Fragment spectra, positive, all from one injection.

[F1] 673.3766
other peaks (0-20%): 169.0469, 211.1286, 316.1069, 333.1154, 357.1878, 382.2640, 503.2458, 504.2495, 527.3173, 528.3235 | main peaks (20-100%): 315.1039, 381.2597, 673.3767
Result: Tentatively Rha-Rha-C10-C10, CCCCCCCC(CC(=O)O)OC(=O)CC(CCCCCCC)OC1OC(C)C(O)C(O)C1OC1OC(C)C(O)C(O)C1O or a related isomer (C32H58O13, [M+Na]+). Likely class: Fatty Acyls. Estimated probability 0.67. RT 6.7 min.
Peaks:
- 169.0469 C6H10NaO4+
- 211.1286 C10H20NaO3+
- 673.3767 precursor
Structure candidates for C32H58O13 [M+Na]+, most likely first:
- Rha-Rha-C10-C10, CCCCCCCC(CC(=O)O)OC(=O)CC(CCCCCCC)OC1OC(C)C(O)C(O)C1OC1OC(C)C(O)C(O)C1O, p=0.67
- CCCCCCCC(CC(=O)O)OC(=O)CC(CCCCCCC)OC1OC(C)C(O)C(OC2OC(C)C(O)C(O)C2O)C1O, p=0.06
- CCCCCCCC(CC(=O)O)OC(=O)CC(CCCCCCC)OC1(OC2OC(C)C(O)C(O)C2O)COC(C)C(O)C1O, p=0.05
- CCCCCC(C)C(CC(=O)O)OC(=O)CC(OC1OC(C)C(O)C(O)C1OC1OC(C)C(O)C(O)C1O)C(C)CCCCC, p=0.04
- not listed, p=0.18

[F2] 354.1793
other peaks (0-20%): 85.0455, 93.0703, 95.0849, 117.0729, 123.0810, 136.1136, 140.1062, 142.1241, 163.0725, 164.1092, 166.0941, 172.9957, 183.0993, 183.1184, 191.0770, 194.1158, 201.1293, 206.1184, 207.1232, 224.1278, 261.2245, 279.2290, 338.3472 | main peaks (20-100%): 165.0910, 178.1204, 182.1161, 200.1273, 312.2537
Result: C20H24N3O3+; most likely C20H23N3O3 as [M+H]+. No structure assigned. Estimated probability 0.79. RT 6.8 min.
Peaks:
- 93.0703 C7H9+
- 95.0849 C7H11+
- 140.1062 C8H14NO+
- 165.0910 C10H13O2+
- 182.1161 C10H16NO2+
- 194.1158 C11H16NO2+
- 200.1273 C10H18NO3+
- 224.1278 C12H18NO3+

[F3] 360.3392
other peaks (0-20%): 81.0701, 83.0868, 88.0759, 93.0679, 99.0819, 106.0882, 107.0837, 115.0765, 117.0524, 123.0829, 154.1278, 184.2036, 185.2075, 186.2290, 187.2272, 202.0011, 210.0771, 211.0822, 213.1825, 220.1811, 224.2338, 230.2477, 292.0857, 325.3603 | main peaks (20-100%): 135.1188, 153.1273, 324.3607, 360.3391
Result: Small ions: 153.1273 C10H17O+, 88.0759 C4H10NO+, 81.0701 C6H9+. RT 6.9 min.

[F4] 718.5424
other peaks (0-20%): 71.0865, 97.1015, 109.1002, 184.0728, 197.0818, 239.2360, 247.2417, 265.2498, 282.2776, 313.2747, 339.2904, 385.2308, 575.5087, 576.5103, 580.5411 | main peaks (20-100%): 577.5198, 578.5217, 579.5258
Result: Small ions: 109.1002 C8H13+, 97.1015 C7H13+. RT 8.8 min.

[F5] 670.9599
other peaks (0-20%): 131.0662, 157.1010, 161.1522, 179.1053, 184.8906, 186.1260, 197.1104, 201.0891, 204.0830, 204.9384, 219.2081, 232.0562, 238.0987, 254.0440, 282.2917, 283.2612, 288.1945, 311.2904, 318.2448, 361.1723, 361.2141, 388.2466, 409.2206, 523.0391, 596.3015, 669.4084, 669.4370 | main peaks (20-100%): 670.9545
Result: Small ions: 161.1522 C9H21O2+, 157.1010 C12H13+. RT 8.9 min.

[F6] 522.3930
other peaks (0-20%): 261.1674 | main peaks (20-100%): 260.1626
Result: Best ion formula, uncertain: C34H52NO3+. Estimated probability 0.54. RT 10.8 min.
Peaks:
- 260.1626 C16H22NO2+

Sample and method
Organism or sample type: Pseudomonas aeruginosa
MS platform: impact
Study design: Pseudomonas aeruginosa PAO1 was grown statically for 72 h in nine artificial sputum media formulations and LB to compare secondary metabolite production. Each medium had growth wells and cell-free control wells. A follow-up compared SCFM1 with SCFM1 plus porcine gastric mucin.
Medium: SDSU artificial sputum medium
Strain: PAO1
Time: 72 h
Porcine gastric mucin % w/v: 2
Setting: static 24-well plate, 37 C
Dataset: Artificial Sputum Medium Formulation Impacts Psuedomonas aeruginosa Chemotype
